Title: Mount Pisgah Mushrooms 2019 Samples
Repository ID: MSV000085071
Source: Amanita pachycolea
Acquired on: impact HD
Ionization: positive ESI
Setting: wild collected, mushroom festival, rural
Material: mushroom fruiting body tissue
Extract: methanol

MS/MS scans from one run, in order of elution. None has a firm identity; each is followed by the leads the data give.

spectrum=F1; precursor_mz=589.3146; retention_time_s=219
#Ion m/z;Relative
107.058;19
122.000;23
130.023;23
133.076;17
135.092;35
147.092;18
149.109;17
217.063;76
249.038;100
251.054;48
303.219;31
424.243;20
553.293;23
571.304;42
Precursor loses H2O to 571.304, 2 H2O to 553.293. Small ions: 147.092 C9H11N2+, 135.092 C8H11N2+, 133.076 C8H9N2+.

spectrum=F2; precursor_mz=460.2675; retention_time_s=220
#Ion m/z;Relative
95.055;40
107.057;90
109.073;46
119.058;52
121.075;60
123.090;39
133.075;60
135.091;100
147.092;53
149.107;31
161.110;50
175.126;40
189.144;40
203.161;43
Small ions: 149.107 C9H13N2+, 135.091 C8H11N2+.

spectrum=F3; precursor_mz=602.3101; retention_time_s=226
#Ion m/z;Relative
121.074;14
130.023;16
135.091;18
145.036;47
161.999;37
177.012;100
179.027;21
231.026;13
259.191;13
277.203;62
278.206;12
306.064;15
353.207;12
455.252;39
Small ions: 135.091 C8H11N2+.

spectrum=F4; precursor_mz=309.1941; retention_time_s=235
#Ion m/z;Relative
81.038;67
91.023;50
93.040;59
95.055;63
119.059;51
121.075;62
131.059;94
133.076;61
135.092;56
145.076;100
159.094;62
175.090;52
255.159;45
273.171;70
Small ions: 145.076 C9H9N2+, 135.092 C8H11N2+, 133.076 C8H9N2+.

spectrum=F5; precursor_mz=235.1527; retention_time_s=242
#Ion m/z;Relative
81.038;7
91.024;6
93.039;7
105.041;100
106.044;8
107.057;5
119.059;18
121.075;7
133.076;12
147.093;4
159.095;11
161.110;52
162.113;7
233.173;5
Small ions: 121.075 C7H9N2+.

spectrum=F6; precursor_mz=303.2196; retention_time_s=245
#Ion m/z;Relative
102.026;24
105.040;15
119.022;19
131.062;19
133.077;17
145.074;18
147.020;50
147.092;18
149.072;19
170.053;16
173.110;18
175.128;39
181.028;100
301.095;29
Small ions: 147.092 C9H11N2+.

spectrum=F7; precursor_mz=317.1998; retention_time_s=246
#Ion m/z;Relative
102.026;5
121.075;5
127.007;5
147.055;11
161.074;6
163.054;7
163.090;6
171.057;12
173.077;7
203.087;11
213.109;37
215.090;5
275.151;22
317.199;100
Precursor loses C3H6 to 275.151.

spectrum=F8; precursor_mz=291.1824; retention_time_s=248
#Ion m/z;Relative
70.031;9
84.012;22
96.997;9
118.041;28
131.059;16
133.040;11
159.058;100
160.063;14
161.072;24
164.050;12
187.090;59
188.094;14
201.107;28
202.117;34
No annotation.

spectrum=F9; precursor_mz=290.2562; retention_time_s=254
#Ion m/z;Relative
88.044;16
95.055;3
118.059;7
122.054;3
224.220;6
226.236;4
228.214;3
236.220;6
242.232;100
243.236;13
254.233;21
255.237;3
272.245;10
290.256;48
Precursor loses H2O to 272.245, 2 H2O to 254.233.

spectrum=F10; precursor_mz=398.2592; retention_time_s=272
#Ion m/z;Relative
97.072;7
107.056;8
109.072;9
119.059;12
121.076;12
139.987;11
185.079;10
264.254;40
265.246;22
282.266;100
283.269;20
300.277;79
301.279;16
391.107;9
Small ions: 121.076 C7H9N2+.

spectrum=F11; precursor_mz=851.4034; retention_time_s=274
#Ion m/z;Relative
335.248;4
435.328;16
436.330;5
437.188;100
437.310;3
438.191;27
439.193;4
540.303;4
Best ion formula, uncertain: C48H60NaO12+. Confidence 0.79.
Peak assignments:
  435.328 = C30H43O2+
Chance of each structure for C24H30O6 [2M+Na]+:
  Eplerenone, COC(=O)C1CC2=CC(=O)CCC2(C)C23OC2CC2(C)C(CCC24CCC(=O)O4)C13: 30%
  not listed: 70%

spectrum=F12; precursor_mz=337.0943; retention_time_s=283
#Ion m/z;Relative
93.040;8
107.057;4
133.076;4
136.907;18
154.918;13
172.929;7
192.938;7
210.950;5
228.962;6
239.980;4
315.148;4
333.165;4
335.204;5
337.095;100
Small ions: 133.076 C8H9N2+.

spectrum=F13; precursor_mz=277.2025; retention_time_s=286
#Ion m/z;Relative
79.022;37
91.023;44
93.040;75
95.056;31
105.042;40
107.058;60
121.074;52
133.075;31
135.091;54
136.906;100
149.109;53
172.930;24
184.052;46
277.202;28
Small ions: 135.091 C8H11N2+.

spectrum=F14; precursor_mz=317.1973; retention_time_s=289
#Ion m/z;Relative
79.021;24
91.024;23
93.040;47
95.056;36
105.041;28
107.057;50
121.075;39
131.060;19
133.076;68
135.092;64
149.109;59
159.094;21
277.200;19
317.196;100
Small ions: 135.092 C8H11N2+, 133.076 C8H9N2+, 131.060 C8H7N2+.

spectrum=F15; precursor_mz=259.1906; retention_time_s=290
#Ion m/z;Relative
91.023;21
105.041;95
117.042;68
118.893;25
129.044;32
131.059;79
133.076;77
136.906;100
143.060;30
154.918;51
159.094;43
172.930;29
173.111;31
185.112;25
Small ions: 143.060 C9H7N2+, 133.076 C8H9N2+, 129.044 C8H5N2+.

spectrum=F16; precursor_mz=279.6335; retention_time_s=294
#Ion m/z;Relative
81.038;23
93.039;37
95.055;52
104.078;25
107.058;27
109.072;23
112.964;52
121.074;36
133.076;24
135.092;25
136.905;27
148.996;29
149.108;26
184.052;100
Not annotated.

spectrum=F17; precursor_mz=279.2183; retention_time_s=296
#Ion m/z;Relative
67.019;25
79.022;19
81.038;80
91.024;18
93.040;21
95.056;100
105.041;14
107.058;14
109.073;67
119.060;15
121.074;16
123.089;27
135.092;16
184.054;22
Small ions: 135.092 C8H11N2+, 119.060 C7H7N2+.

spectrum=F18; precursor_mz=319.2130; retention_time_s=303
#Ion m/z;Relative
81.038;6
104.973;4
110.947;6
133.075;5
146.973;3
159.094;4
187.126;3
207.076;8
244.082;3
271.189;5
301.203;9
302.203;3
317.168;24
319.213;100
Small ions: 133.075 C8H9N2+.

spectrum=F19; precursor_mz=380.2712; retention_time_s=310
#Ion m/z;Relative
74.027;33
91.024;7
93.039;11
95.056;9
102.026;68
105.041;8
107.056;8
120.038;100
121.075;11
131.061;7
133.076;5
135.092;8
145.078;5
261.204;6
Small ions: 135.092 C8H11N2+, 133.076 C8H9N2+, 131.061 C8H7N2+.

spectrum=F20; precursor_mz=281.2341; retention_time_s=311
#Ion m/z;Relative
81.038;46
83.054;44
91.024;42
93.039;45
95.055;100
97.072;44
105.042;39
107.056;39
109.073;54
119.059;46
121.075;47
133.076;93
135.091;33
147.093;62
Small ions: 135.091 C8H11N2+.

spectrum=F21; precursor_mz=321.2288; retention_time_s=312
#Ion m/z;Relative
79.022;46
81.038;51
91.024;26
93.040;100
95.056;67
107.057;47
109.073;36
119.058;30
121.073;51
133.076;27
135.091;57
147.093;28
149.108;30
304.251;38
Small ions: 135.091 C8H11N2+, 133.076 C8H9N2+.

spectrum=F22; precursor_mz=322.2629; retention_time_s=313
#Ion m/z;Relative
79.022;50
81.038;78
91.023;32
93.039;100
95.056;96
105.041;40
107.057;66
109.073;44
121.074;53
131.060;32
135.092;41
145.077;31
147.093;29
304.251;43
Precursor loses H2O to 304.251.

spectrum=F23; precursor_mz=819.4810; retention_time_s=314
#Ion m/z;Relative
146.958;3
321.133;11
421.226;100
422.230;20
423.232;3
Best ion formula, uncertain: C36H78NaO14P2+. This scan alone may not settle the call. Confidence 0.83.
Peak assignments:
  321.133 = C17H21O6+
Chance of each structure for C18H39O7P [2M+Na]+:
  Tri(butoxyethyl)phosphate, CCCCOCCOP(=O)(OCCOCCCC)OCCOCCCC: 30%
  not listed: 70%

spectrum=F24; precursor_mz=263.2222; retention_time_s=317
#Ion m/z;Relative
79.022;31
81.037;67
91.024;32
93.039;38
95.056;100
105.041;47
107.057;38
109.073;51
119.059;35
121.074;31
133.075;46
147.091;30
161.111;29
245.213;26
Small ions: 147.091 C9H11N2+.

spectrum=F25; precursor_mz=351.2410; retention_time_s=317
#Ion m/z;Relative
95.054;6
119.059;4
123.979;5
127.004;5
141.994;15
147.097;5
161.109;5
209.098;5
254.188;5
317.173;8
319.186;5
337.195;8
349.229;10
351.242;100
Best ion formula, uncertain: C21H32N2NaO+. This ion alone may not settle the call.

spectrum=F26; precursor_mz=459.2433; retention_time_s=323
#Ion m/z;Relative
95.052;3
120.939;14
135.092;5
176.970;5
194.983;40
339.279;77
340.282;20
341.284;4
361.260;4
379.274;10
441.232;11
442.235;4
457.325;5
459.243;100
Precursor loses H2O to 441.232. Small ions: 135.092 C8H11N2+.

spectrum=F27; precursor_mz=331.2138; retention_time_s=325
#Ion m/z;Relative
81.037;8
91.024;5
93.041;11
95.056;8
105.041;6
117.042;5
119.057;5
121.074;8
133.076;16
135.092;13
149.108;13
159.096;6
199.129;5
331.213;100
Small ions: 133.076 C8H9N2+.

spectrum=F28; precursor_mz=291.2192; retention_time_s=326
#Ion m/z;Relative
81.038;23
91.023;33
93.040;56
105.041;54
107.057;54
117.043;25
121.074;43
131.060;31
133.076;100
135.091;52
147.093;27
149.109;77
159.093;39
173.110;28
Small ions: 135.091 C8H11N2+, 133.076 C8H9N2+, 131.060 C8H7N2+.

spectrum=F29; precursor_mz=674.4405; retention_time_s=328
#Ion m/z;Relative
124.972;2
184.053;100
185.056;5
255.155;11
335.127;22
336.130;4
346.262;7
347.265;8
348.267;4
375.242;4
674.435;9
Best ion formula, uncertain: C35H65NO9P+. This ion alone may not settle the call. Confidence 0.72.
